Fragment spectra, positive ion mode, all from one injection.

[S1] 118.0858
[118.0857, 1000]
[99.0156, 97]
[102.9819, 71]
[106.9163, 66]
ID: The ion is C5H12NO2+. A better scan would help confirm this. Eluted at 8.8 min.

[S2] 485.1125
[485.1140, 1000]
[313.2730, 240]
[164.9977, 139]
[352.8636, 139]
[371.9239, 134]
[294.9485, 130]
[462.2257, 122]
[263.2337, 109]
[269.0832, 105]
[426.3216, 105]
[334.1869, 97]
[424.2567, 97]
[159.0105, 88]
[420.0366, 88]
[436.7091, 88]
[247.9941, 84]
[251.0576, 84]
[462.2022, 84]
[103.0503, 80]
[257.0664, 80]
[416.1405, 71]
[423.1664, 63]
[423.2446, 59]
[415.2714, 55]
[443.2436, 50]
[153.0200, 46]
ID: Tentative composition C23H21F3N2NaO3S+. This ion alone may not settle the call. Eluted at 9.4 min.

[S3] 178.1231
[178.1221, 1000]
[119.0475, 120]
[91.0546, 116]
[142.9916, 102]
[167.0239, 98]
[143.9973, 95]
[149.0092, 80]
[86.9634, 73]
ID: Tentative composition C11H16NO+. Eluted at 6.7 min.

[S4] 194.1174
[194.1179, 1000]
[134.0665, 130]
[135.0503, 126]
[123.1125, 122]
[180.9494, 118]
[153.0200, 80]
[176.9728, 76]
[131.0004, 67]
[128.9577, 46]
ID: Tentative composition C11H16NO2+. Eluted at 6.5 min.

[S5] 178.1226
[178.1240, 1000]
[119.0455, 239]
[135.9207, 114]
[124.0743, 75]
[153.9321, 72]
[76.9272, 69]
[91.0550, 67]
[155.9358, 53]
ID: Tentative composition C11H16NO+. A better scan would help confirm this. Eluted at 9.4 min.

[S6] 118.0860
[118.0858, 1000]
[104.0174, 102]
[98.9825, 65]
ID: Tentative composition C5H12NO2+. A better scan would help confirm this. Eluted at 8.6 min.

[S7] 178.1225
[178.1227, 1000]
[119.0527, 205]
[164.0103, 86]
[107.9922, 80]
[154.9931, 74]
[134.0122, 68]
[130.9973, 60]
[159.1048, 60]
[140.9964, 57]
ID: Tentative composition C11H16NO+. A better scan would help confirm this. Eluted at 6.7 min.

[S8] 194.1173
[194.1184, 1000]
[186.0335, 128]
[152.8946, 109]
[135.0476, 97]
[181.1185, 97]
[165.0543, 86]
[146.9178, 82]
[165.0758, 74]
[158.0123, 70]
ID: The ion is C11H16NO2+. A better scan would help confirm this. Eluted at 8.6 min.

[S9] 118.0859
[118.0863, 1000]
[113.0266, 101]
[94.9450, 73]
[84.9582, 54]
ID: Tentative composition C5H12NO2+. A better scan would help confirm this. Eluted at 8.4 min.

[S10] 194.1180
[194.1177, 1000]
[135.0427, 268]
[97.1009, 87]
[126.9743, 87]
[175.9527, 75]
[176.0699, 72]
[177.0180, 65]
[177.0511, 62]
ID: Tentative composition C11H16NO2+. Eluted at 6.5 min.

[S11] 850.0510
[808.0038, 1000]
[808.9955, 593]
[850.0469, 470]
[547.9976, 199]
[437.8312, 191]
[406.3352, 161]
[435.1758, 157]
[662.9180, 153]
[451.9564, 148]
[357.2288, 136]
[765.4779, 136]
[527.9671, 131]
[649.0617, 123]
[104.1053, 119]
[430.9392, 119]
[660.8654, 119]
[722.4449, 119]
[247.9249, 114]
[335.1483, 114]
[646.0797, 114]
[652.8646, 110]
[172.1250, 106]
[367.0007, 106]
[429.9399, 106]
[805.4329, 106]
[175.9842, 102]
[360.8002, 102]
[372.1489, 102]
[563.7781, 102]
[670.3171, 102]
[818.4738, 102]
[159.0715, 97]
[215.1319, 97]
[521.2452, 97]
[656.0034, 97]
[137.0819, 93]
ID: Mass differences fit C3H6 to 808.0038. Low-mass fragments fit 104.1053 C5H14NO+. Formula: undetermined. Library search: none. Eluted at 8.0 min.

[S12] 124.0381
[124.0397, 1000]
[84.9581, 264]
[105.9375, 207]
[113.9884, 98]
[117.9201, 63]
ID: Tentative composition C6H6NO2+. A better scan would help confirm this. Eluted at 8.1 min.

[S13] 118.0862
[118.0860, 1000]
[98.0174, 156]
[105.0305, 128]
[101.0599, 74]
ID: Mass differences fit NH3 to 101.0599. The ion is C5H12NO2+. Eluted at 6.3 min.

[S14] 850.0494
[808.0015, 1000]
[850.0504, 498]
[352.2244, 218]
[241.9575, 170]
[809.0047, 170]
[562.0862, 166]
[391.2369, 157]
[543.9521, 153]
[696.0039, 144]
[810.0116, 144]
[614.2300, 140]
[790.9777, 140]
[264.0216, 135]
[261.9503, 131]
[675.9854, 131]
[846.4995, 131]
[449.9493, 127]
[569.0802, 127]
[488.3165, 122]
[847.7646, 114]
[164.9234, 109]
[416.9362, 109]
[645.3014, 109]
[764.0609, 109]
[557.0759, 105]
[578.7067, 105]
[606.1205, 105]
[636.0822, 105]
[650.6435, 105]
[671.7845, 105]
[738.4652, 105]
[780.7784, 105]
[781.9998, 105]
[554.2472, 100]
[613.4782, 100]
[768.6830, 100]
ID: Mass differences fit C3H6 to 808.0015, C3H9N to 790.9777. Formula: undetermined. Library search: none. Eluted at 6.9 min.

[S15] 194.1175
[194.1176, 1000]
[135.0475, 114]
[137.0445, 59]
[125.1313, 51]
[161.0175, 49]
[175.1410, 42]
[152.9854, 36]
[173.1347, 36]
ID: The ion is C11H16NO2+. A better scan would help confirm this. Eluted at 9.2 min.

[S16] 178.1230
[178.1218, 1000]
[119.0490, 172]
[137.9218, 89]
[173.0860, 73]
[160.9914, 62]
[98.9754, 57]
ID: Mass differences fit C3H9N to 119.0490. Tentative composition C11H16NO+. Eluted at 8.9 min.

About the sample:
Instrument: maXis
Study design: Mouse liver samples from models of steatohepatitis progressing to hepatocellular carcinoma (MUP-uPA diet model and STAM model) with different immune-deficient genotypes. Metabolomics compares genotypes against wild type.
This injection: run type: blank
Study: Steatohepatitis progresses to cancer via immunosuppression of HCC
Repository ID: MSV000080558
